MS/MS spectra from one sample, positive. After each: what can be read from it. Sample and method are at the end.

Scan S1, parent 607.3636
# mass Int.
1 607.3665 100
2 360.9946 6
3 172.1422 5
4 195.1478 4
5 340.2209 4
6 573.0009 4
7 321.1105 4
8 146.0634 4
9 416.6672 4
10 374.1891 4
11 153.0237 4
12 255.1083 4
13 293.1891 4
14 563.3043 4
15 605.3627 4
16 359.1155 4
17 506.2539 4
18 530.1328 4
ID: Ion formula probably C28H56NaO12+. Another ion of the same compound would help confirm this. Observed at 206 s.

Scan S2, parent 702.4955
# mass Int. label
1 227.2005 100 C14H27O2+
2 702.4962 60 C34H72NO13+ precursor
3 685.4638 26
4 228.2065 15
5 419.1774 12 C15H31O13+
6 665.8554 11
7 337.0162 10
8 609.0920 10
9 524.9215 10
10 111.0506 10
11 407.2831 10
12 309.1935 9
13 599.2415 9
14 608.6746 9
15 503.1016 9
16 639.2819 9
17 656.9340 9
18 647.7487 9
ID: Ion formula probably C34H72NO13+. A better scan would help confirm this. Observed at 354 s.
Chance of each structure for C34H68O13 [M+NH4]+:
  33% CCCCCCCCCCCC(=O)OCCOCCOCCOCCOCCOCCOCCOCCOCCOCCOCCO
  67% other

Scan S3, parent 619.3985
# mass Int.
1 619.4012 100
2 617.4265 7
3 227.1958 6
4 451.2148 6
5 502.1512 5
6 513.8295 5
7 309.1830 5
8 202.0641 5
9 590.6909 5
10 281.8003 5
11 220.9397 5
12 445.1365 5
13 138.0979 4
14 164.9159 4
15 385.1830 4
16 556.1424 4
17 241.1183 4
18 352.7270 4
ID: Ion formula probably C30H60NaO11+. Another ion of the same compound would help confirm this. Observed at 354 s.

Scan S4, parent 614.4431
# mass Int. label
1 227.2006 100 C14H27O2+
2 614.4461 54 C30H64NO11+ precursor
3 597.4218 24 C30H61O11+
4 228.2029 23
5 598.4208 11 C29H60NO11+
6 611.2460 8
7 612.2535 7
8 177.1129 6 C8H17O4+
9 173.1019 6
10 309.1833 6 C21H25O2+
11 552.2451 6
12 265.1550 5
13 355.2961 5
14 333.1983 5
15 331.2104 5 C17H31O6+
16 478.1942 5
17 573.0153 5
18 330.1464 5
ID: C30H64NO11+; most likely C30H60O11 as [M+NH4]+. No structure assigned. Observed at 357 s.
Chance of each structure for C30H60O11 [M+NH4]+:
  45% CCCCCCCCCCCC(=O)OCCOCCOCCOCCOCCOCCOCCOCCOCCO
  55% other

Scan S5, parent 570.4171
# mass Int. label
1 227.1997 100 C14H27O2+
2 228.2018 29
3 570.4211 28 C28H60NO10+ precursor
4 553.3940 22 C28H57O10+
5 554.3931 14 C27H56NO10+
6 304.9737 9
7 227.2328 8
8 417.0209 8
9 460.6680 8
10 403.3048 7
11 179.1050 7 C11H15O2+
12 519.4780 7
13 221.1414 7
14 406.1356 7
15 309.1938 7
16 135.0881 7
17 316.0981 7
18 533.3180 7
ID: [M+NH4]+ of C28H56O10; a weak lead is CCCCCCCCCCCC(=O)OCCOCCOCCOCCOCCOCCOCCOCCO or something close to it. A better scan would help confirm this. Observed at 357 s.
Chance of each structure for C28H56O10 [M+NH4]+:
  62% CCCCCCCCCCCC(=O)OCCOCCOCCOCCOCCOCCOCCOCCO
  38% other

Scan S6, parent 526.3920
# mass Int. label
1 227.1997 100 C14H27O2+
2 526.3906 42 C26H56NO9+ precursor
3 509.3684 31 C26H53O9+
4 228.2047 21
5 302.1508 13
6 271.2433 12 C20H31+
7 210.1238 11
8 327.2054 11
9 359.2812 11
10 510.1930 11
11 310.1917 10
12 359.1778 10
13 254.1364 10
14 91.0504 9
15 121.0654 9 C8H9O+
16 189.0885 9
17 304.0982 9
18 227.0608 9
ID: [M+NH4]+ of C26H52O9; a weak lead is CCCCCCCCCCCC(=O)OCCOCCOCCOCCOCCOCCOCCO or something close to it. A better scan would help confirm this. Observed at 360 s.
Chance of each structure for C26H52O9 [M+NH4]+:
  61% CCCCCCCCCCCC(=O)OCCOCCOCCOCCOCCOCCOCCO
  39% other

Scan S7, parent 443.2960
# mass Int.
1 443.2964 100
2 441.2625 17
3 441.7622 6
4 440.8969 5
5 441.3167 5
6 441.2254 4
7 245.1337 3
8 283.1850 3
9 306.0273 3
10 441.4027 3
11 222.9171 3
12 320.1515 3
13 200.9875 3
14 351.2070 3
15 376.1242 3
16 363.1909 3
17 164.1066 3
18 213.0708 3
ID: Ion formula probably C22H44NaO7+. Another ion of the same compound would help confirm this. Observed at 363 s.

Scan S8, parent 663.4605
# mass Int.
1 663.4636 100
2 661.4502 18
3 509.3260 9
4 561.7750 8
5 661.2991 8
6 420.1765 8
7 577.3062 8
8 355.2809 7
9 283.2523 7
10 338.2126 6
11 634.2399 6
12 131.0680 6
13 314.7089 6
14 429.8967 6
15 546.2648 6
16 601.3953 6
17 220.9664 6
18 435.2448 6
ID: Ion formula probably C40H64NaO6+. A better scan would help confirm this. Observed at 374 s.

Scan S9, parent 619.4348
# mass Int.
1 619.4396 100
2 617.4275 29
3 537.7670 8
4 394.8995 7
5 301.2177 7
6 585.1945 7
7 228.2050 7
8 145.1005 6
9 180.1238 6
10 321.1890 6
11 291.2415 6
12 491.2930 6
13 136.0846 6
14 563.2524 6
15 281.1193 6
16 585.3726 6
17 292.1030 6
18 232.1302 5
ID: Ion formula probably C33H61O10+. The selected precursor is its M+2 isotope peak. Observed at 374 s.

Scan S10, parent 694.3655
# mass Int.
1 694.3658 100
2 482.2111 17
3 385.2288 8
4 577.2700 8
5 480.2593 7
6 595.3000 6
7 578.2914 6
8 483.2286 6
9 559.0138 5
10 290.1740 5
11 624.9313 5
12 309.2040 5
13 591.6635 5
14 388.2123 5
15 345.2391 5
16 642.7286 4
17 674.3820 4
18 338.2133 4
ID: Tentatively palmyramide A, CCCC1OC(=O)C(C(C)C)N=C(O)C(C(C)C)N(C)C(=O)C2CCCN2C(=O)C(Cc2ccccc2)OC(=O)C(C)OC(=O)C1(C)C (C36H53N3O9, [M+Na]+). A better scan would help confirm this. Observed at 375 s.
Chance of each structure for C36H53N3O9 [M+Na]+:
  50% palmyramide A, CCCC1OC(=O)C(C(C)C)N=C(O)C(C(C)C)N(C)C(=O)C2CCCN2C(=O)C(Cc2ccccc2)OC(=O)C(C)OC(=O)C1(C)C
  50% other

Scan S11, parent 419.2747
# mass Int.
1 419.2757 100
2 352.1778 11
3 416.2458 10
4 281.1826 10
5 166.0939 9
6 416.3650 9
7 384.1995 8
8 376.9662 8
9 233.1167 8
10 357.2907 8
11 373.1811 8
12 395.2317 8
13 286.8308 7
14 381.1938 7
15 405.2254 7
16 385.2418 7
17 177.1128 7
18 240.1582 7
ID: Ion formula probably C23H40NaO5+. Another ion of the same compound would help confirm this. Observed at 380 s.

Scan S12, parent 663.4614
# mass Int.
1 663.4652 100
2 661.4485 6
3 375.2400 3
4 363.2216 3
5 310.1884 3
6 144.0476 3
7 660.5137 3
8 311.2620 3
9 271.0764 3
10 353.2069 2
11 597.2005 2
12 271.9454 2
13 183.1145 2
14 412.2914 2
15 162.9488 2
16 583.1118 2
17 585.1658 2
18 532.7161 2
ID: Ion formula probably C40H64NaO6+. A better scan would help confirm this. Observed at 384 s.

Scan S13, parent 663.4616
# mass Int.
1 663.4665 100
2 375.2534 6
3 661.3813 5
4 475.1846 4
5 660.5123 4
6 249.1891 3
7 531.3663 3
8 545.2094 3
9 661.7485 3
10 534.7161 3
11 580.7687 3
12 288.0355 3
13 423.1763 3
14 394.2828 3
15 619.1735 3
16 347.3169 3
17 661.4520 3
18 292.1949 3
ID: Ion formula probably C40H64NaO6+. A better scan would help confirm this. Observed at 385 s.

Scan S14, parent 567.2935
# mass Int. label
1 567.2969 100 C34H39N4O4+ precursor
2 553.4338 23
3 565.3687 20
4 421.2366 18
5 422.2483 15
6 479.2494 14 C30H31N4O2+
7 371.2282 13
8 494.2610 12
9 495.2639 12 C32H35N2O3+
10 554.4243 11
11 493.2583 9 C31H33N4O2+
12 89.0617 9
13 492.7325 9
14 523.3091 8 C33H39N4O2+
15 461.2321 8 C30H29N4O+
16 430.9127 7
17 285.1515 7
18 473.2085 7
ID: Ion formula probably C34H39N4O4+. A better scan would help confirm this. Observed at 400 s.

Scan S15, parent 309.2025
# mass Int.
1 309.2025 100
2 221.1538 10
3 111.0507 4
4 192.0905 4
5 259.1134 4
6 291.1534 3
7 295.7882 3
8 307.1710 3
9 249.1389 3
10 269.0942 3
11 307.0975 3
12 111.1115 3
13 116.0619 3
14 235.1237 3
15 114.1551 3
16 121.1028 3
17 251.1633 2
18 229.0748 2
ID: Ion formula C16H30NaO4+; adduct and structure open. A better scan would help confirm this. Observed at 408 s.

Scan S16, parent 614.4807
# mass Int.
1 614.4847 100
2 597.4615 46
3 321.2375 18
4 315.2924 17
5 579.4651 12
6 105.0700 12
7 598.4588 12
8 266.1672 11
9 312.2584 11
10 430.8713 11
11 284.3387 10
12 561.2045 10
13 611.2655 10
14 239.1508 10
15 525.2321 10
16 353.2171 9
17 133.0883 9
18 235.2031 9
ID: Ion formula probably C31H68NO10+. A better scan would help confirm this. Observed at 420 s.

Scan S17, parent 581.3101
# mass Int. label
1 581.3124 100 C35H41N4O4+ precursor
2 553.2789 8 C33H37N4O4+
3 421.2383 8
4 494.2673 7 C33H36NO3+
5 422.2431 3
6 479.2407 3 C30H31N4O2+
7 554.2830 2
8 493.2591 2 C31H33N4O2+
9 495.2676 2
10 507.2774 2 C32H35N4O2+
11 508.2773 2
12 407.2237 2
13 476.2590 2
14 496.2747 2
15 555.2788 1
16 435.2543 1 C29H31N4+
17 465.2259 1 C29H29N4O2+
18 466.2321 1
ID: C35H41N4O4+; most likely C35H40N4O4 as [M+H]+. No structure assigned. Observed at 429 s.

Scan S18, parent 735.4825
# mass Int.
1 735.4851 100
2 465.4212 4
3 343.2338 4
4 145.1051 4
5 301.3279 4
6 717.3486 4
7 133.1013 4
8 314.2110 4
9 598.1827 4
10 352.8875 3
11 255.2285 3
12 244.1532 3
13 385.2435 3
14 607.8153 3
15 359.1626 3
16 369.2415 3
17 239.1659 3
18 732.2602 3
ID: Ion formula probably C36H72NaO13+. Another ion of the same compound would help confirm this. Observed at 430 s.

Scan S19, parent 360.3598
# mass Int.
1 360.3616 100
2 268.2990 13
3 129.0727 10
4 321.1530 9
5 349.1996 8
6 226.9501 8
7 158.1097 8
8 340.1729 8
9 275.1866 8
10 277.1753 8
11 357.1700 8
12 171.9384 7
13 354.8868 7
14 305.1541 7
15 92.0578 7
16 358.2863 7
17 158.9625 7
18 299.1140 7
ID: Ion formula probably C25H46N+. A better scan would help confirm this. Observed at 432 s.

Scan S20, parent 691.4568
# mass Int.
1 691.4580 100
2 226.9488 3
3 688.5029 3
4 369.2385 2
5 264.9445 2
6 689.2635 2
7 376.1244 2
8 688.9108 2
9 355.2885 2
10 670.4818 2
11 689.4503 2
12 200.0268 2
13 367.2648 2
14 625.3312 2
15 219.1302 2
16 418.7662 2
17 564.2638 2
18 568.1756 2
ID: Ion formula probably C34H68NaO12+. Another ion of the same compound would help confirm this. Observed at 432 s.

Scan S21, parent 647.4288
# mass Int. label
1 647.4342 100 C32H64NaO11+ precursor
2 337.2332 35
3 263.1594 9
4 355.2812 3
5 319.2240 3
6 223.1673 3
7 566.5546 3
8 264.1710 3
9 255.2357 3
10 258.1149 3
11 622.2623 2
12 110.0334 2
13 512.1691 2
14 149.0905 2
15 257.2459 2 C16H33O2+
16 255.1784 2
17 379.1219 2 C13H24NaO11+
18 489.2178 2
ID: C32H64NaO11+; most likely C32H64O11 as [M+Na]+. No structure assigned. Another ion of the same compound would help confirm this. Observed at 434 s.

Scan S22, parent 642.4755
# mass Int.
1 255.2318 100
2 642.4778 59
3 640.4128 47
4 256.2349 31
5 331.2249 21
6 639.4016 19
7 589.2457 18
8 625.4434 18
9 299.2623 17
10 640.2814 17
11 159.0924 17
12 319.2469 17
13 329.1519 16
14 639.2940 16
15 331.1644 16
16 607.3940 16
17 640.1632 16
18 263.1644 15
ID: Ion formula probably C32H68NO11+. A better scan would help confirm this. Some main peaks are unassigned, so the spectrum may be mixed. Observed at 436 s.

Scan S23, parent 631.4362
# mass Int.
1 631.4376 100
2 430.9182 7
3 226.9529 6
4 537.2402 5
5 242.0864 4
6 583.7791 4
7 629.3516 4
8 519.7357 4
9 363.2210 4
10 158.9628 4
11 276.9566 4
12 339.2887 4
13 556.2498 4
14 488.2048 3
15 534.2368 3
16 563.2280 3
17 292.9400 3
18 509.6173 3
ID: Ion formula probably C32H64NaO10+. Another ion of the same compound would help confirm this. Observed at 508 s.

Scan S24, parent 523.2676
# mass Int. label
1 523.2696 100 C32H35N4O3+ precursor
2 435.2143 19 C28H27N4O+
3 450.2419 18 C31H32NO2+
4 495.2735 14 C31H35N4O2+
5 451.2487 7 C29H31N4O+
6 436.2221 6 C30H30NO2+
7 421.2065 6 C27H25N4O+
8 477.2653 5 C31H33N4O+
9 494.2634 5
10 449.2324 5 C29H29N4O+
11 451.1954 5
12 479.2480 4 C30H31N4O2+
13 478.2681 4
14 505.2647 4 C32H33N4O2+
15 480.2592 4 C31H34N3O2+
16 521.5784 3
17 479.3454 3
18 127.1513 3
ID: Ion formula probably C32H35N4O3+. A better scan would help confirm this. Observed at 520 s.

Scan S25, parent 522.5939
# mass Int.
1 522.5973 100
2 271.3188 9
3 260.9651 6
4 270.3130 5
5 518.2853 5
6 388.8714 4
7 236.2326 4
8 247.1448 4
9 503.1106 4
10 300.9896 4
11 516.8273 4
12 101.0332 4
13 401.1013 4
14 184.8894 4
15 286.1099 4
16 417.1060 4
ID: Ion formula probably C36H76N+. A better scan would help confirm this. Observed at 526 s.

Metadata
Organism or sample type: Cyanobacteria
Acquired on: maXis
Preparation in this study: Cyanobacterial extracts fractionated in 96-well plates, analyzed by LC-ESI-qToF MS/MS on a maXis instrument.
Sample metadata: method: LC-ESI-qToF MS/MS, maXis
Project: Cyanobacteria
